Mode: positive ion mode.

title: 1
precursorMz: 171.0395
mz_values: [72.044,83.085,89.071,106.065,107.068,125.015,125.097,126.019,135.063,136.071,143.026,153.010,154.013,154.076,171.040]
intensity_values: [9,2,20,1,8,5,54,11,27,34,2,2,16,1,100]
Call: The ion is C8H9ClNO+. The selected precursor is its M+1 isotope peak. Elutes at 436 s.

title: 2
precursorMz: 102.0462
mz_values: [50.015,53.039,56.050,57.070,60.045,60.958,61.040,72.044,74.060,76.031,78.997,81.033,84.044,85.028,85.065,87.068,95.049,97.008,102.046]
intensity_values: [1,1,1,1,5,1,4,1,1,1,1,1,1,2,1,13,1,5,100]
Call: Low-mass fragments fit 53.039 C4H5+. No confident formula. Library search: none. Elutes at 436 s.

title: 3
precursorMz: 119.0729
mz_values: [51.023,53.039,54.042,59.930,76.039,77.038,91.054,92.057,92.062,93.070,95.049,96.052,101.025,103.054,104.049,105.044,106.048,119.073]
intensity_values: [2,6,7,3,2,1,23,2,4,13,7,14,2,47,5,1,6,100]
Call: Low-mass fragments fit 104.049 C7H6N+, 103.054 C8H7+, 91.054 C7H7+, 53.039 C4H5+. Often a marker: 91.054 (benzyl or tropylium); isomers are possible. No confident formula. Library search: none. Elutes at 437 s.

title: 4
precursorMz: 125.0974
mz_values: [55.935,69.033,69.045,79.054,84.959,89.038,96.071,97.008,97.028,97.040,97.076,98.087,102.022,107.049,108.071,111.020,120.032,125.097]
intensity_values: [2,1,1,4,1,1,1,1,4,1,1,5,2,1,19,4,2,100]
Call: Losses from the precursor: NH3 to 108.071, HCN to 98.087. Low-mass fragments fit 79.054 C6H7+. No confident formula. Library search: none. Elutes at 437 s.

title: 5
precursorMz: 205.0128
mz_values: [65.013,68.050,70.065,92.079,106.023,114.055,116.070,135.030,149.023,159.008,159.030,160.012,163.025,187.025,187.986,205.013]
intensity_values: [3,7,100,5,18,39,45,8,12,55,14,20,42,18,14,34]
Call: Losses from the precursor: NH3 to 187.986, CH2O2 to 159.008. No confident formula. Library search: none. Elutes at 438 s.

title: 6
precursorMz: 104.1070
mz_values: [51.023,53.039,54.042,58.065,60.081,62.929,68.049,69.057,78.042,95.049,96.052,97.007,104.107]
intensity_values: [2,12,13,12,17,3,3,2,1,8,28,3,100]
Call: The ion is C5H14NO+. Elutes at 439 s.

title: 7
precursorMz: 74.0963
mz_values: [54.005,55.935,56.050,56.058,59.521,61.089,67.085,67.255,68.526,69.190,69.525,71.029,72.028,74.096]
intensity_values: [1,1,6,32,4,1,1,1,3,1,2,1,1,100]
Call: Tentative composition C4H12N+. Elutes at 439 s.

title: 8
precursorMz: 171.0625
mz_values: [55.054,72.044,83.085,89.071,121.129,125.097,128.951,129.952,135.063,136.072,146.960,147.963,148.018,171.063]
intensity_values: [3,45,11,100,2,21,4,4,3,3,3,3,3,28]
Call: Tentative composition C6H12NaO4+. The call may need more than this one scan. Elutes at 441 s.

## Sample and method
Species: Homo sapiens
Preparation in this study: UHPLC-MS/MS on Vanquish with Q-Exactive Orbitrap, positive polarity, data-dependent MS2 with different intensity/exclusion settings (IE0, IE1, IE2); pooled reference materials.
Material: serum (reference material SRM 971)
Method: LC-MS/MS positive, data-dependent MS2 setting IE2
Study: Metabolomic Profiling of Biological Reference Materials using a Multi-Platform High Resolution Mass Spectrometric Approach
Keywords: Metabolomics, Biofluid
